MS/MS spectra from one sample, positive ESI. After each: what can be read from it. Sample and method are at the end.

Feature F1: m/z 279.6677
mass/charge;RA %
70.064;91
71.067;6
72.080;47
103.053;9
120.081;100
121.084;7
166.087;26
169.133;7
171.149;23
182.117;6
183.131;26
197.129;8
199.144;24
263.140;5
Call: No confident match or formula. Eluted at 5.0 min.

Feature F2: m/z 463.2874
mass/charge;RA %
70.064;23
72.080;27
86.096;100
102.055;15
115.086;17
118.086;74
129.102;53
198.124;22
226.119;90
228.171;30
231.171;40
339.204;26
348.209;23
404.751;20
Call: Ion formula probably C22H40N4NaO5+. This spectrum alone may not be enough to confirm it. (p = 0.59). Eluted at 5.0 min.
Annotated peaks: 86.096 = C5H12N+; 102.055 = C4H8NO2+; 115.086 = C5H11N2O+; 118.086 = C5H12NO2+; 129.102 = C6H13N2O+; 231.171 = C14H24NaO+

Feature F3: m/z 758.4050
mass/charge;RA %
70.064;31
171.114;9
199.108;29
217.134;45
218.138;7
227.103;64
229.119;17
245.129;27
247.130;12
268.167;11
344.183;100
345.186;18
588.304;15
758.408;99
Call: C37H56N7O10+; most likely C37H55N7O10 as [M+H]+. No structure assigned. Class: Carboxylic acids and derivatives. (p = 0.85). Eluted at 5.1 min.
Candidates for C37H55N7O10 [M+H]+, with the chance of each: 0.22 CC(NC(=O)C(N)C(C)C)C(=O)N1CCCC1C(=O)NC(Cc1ccccc1)C(=O)N1CCCC1C(=O)NC(CCC(=O)O)C(=O)NC(C(=O)O)C(C)C (in silico); 0.78 something else
Annotated peaks: 171.114 = C8H15N2O2+; 199.108 = C9H15N2O3+; 217.134 = C13H17N2O+; 229.119 = C11H13N6+; 245.129 = C14H17N2O2+; 247.130 = C11H15N6O+; 344.183 = C16H22N7O2+; 758.408 = C37H56N7O10+ (precursor)

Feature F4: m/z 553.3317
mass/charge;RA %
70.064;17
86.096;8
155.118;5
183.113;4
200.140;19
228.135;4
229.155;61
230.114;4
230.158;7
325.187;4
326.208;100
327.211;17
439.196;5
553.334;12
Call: [M+H]+ of C26H44N6O7; a weak lead is CCC(C)C(NC(=O)C(N)CC(N)=O)C(=O)N1CCCC1C(=O)N1CCCC1C(=O)NC(CC(C)C)C(=O)O or something close to it. Class: Polypeptides. (p = 0.53). Eluted at 5.1 min.
Candidates for C26H44N6O7 [M+H]+, with the chance of each: 0.30 CCC(C)C(NC(=O)C(N)CC(N)=O)C(=O)N1CCCC1C(=O)N1CCCC1C(=O)NC(CC(C)C)C(=O)O; 0.10 CCC(C)C(NC(=O)C1CCCN1C(=O)C1CCCN1C(=O)C(NC(=O)C(N)CC(N)=O)C(C)CC)C(=O)O (in silico); 0.60 something else
Annotated peaks: 86.096 = C5H12N+; 155.118 = C8H15N2O+; 200.140 = C9H18N3O2+; 228.135 = C10H18N3O3+; 229.155 = C11H21N2O3+; 325.187 = C15H25N4O4+; 326.208 = C16H28N3O4+; 553.334 = C26H45N6O7+ (precursor)

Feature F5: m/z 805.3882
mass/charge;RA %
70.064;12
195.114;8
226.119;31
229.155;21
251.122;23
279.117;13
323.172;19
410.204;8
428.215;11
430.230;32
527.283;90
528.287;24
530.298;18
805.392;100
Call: C37H57N8O10S+; most likely C37H56N8O10S as [M+H]+. No structure assigned. (p = 0.88). Eluted at 5.1 min.
Candidates for C37H56N8O10S [M+H]+, with the chance of each: 0.19 CSCCC(N)C(=O)NC(Cc1ccccc1)C(=O)N1CCCC1C(=O)N1CCCC1C(=O)NC(CCC(N)=O)C(=O)NC(CO)C(=O)NC(C(=O)O)C(C)C (in silico); 0.81 something else
Annotated peaks: 226.119 = C10H16N3O3+; 229.155 = C11H21N2O3+; 279.117 = C22H15+; 410.204 = C18H28N5O6+; 805.392 = C37H57N8O10S+ (precursor)

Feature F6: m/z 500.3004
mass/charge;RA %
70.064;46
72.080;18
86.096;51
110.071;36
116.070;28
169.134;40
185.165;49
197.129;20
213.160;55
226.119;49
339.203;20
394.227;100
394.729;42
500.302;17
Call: Ion formula probably C29H42NO6+. This spectrum alone may not be enough to confirm it. Some main peaks are unassigned, so the spectrum may be mixed. Eluted at 5.1 min.

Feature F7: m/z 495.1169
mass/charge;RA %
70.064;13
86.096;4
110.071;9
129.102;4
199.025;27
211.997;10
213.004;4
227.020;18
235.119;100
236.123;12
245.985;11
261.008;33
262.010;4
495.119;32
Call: Small ions: 110.071 C5H8N3+. Tentative formulas, best first: C20H23N4O9S+, score 0.11. Eluted at 5.1 min.

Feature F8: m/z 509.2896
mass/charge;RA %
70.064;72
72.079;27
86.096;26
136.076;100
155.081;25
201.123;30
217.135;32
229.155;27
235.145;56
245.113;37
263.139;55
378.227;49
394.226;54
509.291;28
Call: Small ions: 155.081 C7H11N2O2+, 136.076 C8H10NO+. Eluted at 5.1 min.

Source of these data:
Sample origin: Burkholderia
MS platform: impact
Extract: solid-phase extraction
Strain: Burkholderia cenocepacia J2315
Time: 24 h
Medium: LB
Data set: Burkholderia trimethoprim LB
